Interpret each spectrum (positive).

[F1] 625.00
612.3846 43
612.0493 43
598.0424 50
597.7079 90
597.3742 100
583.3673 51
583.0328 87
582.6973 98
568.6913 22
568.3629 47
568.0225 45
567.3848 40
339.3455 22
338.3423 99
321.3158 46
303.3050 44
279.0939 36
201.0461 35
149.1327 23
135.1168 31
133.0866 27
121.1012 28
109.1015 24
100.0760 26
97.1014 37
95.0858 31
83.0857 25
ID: Likely siloxane background ion. This scan alone may not settle the call. Confidence 0.93. Retention time: 763 s.

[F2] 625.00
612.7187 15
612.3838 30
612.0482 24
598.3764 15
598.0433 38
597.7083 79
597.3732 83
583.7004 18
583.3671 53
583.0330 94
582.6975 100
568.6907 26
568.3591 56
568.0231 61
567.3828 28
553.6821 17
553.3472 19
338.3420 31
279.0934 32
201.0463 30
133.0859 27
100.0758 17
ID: Likely siloxane background ion. This scan alone may not settle the call. Confidence 0.93. Retention time: 763 s.

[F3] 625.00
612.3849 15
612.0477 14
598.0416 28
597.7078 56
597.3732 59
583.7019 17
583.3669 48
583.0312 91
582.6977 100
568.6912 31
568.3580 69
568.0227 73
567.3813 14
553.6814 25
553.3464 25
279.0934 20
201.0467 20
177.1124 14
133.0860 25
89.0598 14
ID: Likely siloxane background ion. This scan alone may not settle the call. Confidence 0.93. Retention time: 763 s.

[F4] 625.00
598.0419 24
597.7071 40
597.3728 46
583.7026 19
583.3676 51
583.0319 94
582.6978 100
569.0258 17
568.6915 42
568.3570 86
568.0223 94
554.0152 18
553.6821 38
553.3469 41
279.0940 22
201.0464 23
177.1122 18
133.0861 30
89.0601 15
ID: Likely siloxane background ion. This scan alone may not settle the call. Confidence 0.93. Retention time: 763 s.

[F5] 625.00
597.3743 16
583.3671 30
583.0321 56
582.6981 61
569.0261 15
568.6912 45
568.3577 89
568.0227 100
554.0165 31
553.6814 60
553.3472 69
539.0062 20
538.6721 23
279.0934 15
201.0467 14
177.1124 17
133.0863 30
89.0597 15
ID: Likely siloxane background ion. This scan alone may not settle the call. Confidence 0.93. Retention time: 764 s.

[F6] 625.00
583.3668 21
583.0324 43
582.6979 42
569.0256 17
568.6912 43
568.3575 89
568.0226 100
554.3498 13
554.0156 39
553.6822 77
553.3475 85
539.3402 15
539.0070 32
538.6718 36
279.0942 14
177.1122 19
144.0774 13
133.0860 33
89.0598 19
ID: Likely siloxane background ion. This scan alone may not settle the call. Confidence 0.93. Retention time: 764 s.

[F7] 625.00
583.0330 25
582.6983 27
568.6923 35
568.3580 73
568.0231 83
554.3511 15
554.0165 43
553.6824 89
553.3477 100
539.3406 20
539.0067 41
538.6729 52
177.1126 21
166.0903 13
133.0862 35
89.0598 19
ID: Likely siloxane background ion. This scan alone may not settle the call. Confidence 0.93. Retention time: 765 s.

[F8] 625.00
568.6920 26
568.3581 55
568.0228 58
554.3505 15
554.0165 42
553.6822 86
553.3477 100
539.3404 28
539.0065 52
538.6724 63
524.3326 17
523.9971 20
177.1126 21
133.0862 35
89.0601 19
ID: Likely siloxane background ion. This scan alone may not settle the call. Confidence 0.93. Retention time: 765 s.

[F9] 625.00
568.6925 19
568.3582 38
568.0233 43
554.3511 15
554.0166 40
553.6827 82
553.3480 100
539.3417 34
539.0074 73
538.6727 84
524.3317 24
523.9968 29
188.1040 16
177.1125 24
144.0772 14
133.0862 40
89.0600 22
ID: Likely siloxane background ion. This scan alone may not settle the call. Confidence 0.93. Retention time: 765 s.

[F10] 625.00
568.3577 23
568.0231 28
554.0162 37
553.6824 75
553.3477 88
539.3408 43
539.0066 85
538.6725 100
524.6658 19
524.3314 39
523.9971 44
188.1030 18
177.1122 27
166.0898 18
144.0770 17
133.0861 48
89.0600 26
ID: Likely siloxane background ion. This scan alone may not settle the call. Confidence 0.93. Retention time: 765 s.

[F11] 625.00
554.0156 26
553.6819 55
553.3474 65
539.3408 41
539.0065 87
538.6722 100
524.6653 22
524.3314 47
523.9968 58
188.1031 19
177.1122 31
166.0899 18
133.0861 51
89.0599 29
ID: Likely siloxane background ion. This scan alone may not settle the call. Confidence 0.93. Retention time: 766 s.

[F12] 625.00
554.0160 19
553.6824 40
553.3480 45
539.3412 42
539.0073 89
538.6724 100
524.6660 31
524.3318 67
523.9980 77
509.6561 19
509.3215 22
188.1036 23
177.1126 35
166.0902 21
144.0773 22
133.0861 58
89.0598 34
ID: Likely siloxane background ion. This scan alone may not settle the call. Confidence 0.93. Retention time: 766 s.

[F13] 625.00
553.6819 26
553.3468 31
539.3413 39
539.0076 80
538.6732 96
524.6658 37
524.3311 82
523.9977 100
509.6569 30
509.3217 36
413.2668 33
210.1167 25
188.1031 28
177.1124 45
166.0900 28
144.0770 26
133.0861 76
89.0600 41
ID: Likely siloxane background ion. This scan alone may not settle the call. Confidence 0.93. Retention time: 766 s.

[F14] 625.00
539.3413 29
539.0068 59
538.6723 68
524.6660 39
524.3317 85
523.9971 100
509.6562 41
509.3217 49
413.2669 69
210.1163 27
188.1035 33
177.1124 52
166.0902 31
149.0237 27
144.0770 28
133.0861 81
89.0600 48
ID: Likely siloxane background ion. This scan alone may not settle the call. Confidence 0.93. Retention time: 766 s.

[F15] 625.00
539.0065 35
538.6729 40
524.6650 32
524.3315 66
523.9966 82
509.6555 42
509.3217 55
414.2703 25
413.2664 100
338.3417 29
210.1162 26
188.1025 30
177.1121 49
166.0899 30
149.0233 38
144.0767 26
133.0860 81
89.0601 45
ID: Likely siloxane background ion. This scan alone may not settle the call. Confidence 0.93. Retention time: 767 s.

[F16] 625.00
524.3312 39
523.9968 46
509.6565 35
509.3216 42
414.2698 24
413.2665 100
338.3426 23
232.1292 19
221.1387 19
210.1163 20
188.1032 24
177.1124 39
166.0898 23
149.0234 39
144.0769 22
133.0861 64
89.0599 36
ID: Likely siloxane background ion. This scan alone may not settle the call. Confidence 0.93. Retention time: 767 s.

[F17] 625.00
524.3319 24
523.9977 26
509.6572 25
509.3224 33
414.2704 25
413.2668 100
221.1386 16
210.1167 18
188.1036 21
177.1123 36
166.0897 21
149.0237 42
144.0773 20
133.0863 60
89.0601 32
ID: Likely siloxane background ion. This scan alone may not settle the call. Confidence 0.93. Retention time: 767 s.

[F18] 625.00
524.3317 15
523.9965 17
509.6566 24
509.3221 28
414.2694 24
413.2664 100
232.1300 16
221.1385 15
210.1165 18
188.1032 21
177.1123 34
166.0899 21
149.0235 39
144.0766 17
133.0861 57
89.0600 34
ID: Likely siloxane background ion. This scan alone may not settle the call. Confidence 0.93. Retention time: 767 s.

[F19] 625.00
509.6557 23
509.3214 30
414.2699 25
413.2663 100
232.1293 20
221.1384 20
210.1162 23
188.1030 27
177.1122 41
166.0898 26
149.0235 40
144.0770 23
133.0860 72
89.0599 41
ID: Likely siloxane background ion. This scan alone may not settle the call. Confidence 0.93. Retention time: 768 s.

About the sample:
Source given for the study: cover crops
Material: root exudate
Method: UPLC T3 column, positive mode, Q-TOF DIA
Setting: hydroponic
Project: CoverCrop RootExudates LCMS/MS DIA
